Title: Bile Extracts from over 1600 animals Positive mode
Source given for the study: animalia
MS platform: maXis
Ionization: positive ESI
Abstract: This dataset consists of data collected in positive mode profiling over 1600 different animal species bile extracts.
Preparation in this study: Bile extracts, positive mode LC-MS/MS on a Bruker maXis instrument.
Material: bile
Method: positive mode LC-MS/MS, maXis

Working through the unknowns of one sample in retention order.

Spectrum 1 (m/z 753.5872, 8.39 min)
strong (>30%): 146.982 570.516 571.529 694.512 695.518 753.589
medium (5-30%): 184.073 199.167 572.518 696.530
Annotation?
Ion formula probably C41H83N2NaO6P+. A better scan would help confirm this.
Peak assignments: m/z 753.589 precursor | m/z 696.530 C38H76NNaO6P+ | m/z 694.512 C38H74NNaO6P+ | m/z 199.167 C12H23O2+

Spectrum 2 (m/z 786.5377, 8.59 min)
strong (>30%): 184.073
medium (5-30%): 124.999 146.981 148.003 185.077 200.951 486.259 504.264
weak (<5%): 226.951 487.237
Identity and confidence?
Ion formula probably C46H77NO7P+. Another ion of the same compound would help confirm this.
Peak assignments: m/z 486.259 C24H41NO7P+ | m/z 124.999 C2H6O4P+

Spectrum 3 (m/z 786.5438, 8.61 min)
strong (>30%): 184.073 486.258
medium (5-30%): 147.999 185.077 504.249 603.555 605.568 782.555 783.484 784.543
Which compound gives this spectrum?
Ion formula probably C46H77NO7P+. Another ion of the same compound would help confirm this.
Peak assignments: m/z 605.568 C43H73O+ | m/z 504.249 C27H39NO6P+ | m/z 486.258 C24H41NO7P+

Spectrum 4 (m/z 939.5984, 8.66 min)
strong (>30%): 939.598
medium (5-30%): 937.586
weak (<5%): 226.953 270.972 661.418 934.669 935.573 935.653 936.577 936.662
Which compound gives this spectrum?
Ion formula probably C51H88O13P+. A better scan would help confirm this.

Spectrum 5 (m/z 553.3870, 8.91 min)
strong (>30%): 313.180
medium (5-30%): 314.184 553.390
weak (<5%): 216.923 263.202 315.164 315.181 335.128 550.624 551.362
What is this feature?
Ion formula probably C30H58NaO5S+.
Ranked candidates for C30H58O5S [M+Na]+: Didodecyl 3,3'-sulphinylbispropionate, CCCCCCCCCCCCOC(=O)CC[S+]([O-])CCC(=O)OCCCCCCCCCCCC (0.35) | not listed (0.65)
Peak assignments: m/z 553.390 precursor | m/z 315.164 C16H27O4S+ | m/z 263.202 C14H31O2S+

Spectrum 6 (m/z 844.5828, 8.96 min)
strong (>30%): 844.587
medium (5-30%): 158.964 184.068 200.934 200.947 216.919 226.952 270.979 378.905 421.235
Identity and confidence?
Ion formula probably C47H84NNaO8P+. Another ion of the same compound would help confirm this.

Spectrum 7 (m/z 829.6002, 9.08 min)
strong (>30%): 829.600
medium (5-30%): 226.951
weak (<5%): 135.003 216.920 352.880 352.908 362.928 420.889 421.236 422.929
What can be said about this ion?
Ion formula probably C45H86N2O9P+. Another ion of the same compound would help confirm this.

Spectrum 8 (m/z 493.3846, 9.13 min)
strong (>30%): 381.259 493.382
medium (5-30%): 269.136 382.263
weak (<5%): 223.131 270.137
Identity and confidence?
C28H54NaO5+; most likely C28H54O5 as [M+Na]+. No structure assigned.
Ranked candidates for C28H54O5 [M+Na]+: 2-ethylhexyl 6-[6-(2-ethylhexoxy)-6-oxohexoxy]hexanoate, CCCCC(CC)COC(=O)CCCCCOCCCCCC(=O)OCC(CC)CCCC (0.21) | CCCCC(CC)COC(=O)CC(OCC(CC)CCCC)C(=O)OCC(CC)CCCC (in silico) (0.03) | not listed (0.76)
Peak assignments: m/z 493.382 precursor | m/z 381.259 C20H38NaO5+

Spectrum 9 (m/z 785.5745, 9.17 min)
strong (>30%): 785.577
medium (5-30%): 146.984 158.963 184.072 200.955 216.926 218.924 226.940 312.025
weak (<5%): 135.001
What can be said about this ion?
Ion formula probably C43H82N2O8P+. Another ion of the same compound would help confirm this.

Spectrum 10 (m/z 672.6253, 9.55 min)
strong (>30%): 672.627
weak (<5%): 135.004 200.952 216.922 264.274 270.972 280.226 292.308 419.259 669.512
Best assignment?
Ion formula probably C42H83NNaO3+. Another ion of the same compound would help confirm this.

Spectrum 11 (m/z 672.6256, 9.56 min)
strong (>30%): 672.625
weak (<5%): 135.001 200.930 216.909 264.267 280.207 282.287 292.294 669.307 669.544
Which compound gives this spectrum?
Ion formula probably C42H83NNaO3+. Another ion of the same compound would help confirm this.

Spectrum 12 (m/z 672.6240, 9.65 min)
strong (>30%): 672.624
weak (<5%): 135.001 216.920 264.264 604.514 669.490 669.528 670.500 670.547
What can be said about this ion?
Likely inorganic or metal-containing ion. A better scan would help confirm this.

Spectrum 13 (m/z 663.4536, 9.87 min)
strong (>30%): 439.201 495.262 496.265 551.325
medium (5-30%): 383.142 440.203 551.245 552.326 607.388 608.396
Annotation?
[M+H]+ of C42H63O4P, probably Tris(2,4-di-tert-butylphenyl)phosphate, CC(C)(C)c1ccc(OP(=O)(Oc2ccc(C(C)(C)C)cc2C(C)(C)C)Oc2ccc(C(C)(C)C)cc2C(C)(C)C)c(C(C)(C)C)c1.
Ranked candidates for C42H63O4P [M+H]+: Tris(2,4-di-tert-butylphenyl)phosphate, CC(C)(C)c1ccc(OP(=O)(Oc2ccc(C(C)(C)C)cc2C(C)(C)C)Oc2ccc(C(C)(C)C)cc2C(C)(C)C)c(C(C)(C)C)c1 (0.84) | not listed (0.16)
Peak assignments: m/z 607.388 C38H56O4P+ | m/z 551.325 C34H48O4P+ | m/z 495.262 C30H40O4P+ | m/z 439.201 C26H32O4P+ | m/z 383.142 C22H24O4P+

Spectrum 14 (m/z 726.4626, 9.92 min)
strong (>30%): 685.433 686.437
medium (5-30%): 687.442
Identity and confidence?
Candidate ion formulas, none certain: C35H68NO14+ (96% of fragment height).

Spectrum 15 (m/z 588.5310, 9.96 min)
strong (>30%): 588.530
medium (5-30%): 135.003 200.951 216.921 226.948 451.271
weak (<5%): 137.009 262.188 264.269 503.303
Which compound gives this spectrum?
Likely inorganic or metal-containing ion.

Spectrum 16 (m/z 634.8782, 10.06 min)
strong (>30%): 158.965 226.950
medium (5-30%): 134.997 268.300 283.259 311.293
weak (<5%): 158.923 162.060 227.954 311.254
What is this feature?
Likely inorganic or metal-containing ion.

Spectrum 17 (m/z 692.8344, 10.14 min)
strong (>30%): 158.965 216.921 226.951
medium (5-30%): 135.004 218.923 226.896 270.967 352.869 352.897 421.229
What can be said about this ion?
Likely inorganic or metal-containing ion.

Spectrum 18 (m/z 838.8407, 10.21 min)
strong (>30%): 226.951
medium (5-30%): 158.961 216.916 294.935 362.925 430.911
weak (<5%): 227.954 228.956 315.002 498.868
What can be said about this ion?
Likely salt cluster ion: C12H8O20F6Na11+.

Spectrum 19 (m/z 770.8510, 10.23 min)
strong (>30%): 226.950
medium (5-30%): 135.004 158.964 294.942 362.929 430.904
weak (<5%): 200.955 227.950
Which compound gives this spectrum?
Likely salt cluster ion: C11H7O18F6Na10+.

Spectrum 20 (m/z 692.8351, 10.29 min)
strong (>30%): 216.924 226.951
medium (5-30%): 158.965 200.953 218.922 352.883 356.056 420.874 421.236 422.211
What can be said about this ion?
Likely inorganic or metal-containing ion.

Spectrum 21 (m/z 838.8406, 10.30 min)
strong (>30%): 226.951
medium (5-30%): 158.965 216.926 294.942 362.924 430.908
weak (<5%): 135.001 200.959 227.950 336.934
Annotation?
Likely salt cluster ion: C12H8O20F6Na11+.

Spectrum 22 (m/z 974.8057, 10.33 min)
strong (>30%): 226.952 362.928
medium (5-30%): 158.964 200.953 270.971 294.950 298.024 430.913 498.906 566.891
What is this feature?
Ion formula probably C63H108NO6+. A better scan would help confirm this. Some main peaks are unassigned, so the spectrum may be mixed.

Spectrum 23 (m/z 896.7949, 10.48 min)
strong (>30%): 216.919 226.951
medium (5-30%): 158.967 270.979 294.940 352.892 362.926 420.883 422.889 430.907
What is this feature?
Likely salt cluster ion: C11H13N2O26Na10K2+.

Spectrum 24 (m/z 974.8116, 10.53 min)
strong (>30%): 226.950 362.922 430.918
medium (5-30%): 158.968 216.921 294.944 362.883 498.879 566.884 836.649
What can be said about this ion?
Ion formula probably C63H108NO6+. A better scan would help confirm this. Some main peaks are unassigned, so the spectrum may be mixed.

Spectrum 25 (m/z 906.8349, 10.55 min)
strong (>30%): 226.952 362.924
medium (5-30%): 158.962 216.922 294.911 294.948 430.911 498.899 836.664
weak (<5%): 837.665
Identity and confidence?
Likely salt cluster ion: C13H9O22F6Na12+. A better scan would help confirm this.

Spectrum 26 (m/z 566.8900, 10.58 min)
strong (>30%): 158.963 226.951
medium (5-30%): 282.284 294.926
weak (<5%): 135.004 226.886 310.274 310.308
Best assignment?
Likely inorganic or metal-containing ion.

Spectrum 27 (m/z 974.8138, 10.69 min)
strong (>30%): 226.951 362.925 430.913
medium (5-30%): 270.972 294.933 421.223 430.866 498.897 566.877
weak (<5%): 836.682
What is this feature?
Ion formula probably C63H108NO6+. A better scan would help confirm this. Some main peaks are unassigned, so the spectrum may be mixed.

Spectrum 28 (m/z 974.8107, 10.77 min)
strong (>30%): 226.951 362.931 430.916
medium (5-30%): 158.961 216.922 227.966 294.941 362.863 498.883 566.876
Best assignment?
Ion formula probably C63H108NO6+. A better scan would help confirm this. Some main peaks are unassigned, so the spectrum may be mixed.

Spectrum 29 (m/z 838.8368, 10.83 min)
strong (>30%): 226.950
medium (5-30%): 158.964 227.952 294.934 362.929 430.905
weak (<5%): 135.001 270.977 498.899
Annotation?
Likely salt cluster ion: C12H8O20F6Na11+.

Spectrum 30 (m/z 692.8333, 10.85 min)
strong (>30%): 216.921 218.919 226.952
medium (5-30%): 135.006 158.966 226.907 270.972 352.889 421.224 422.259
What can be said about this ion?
Likely inorganic or metal-containing ion.

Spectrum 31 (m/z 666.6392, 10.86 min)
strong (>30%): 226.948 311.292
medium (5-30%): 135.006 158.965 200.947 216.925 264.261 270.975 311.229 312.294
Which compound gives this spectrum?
Tentatively dimethylbis[2-(octadecanoyloxy)ethyl]azanium, CCCCCCCCCCCCCCCCCC(=O)OCC[N+](C)(C)CCOC(=O)CCCCCCCCCCCCCCCCC or a related isomer (C42H84NO4, [M]+).
Ranked candidates for C42H84NO4 [M]+: dimethylbis[2-(octadecanoyloxy)ethyl]azanium, CCCCCCCCCCCCCCCCCC(=O)OCC[N+](C)(C)CCOC(=O)CCCCCCCCCCCCCCCCC (0.51) | not listed (0.49)
Peak assignments: m/z 311.292 C20H39O2+

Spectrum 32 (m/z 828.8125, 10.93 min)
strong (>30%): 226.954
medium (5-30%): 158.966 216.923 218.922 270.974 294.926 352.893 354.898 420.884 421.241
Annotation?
Likely salt cluster ion: C11H11O22ClNa13+.

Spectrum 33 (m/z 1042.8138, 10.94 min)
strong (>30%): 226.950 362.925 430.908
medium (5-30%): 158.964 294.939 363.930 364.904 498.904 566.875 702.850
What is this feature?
Likely salt cluster ion: C15H13O28F3Na15+.

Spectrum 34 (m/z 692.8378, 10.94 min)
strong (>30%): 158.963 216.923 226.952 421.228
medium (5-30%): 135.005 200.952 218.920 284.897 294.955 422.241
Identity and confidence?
Likely inorganic or metal-containing ion.
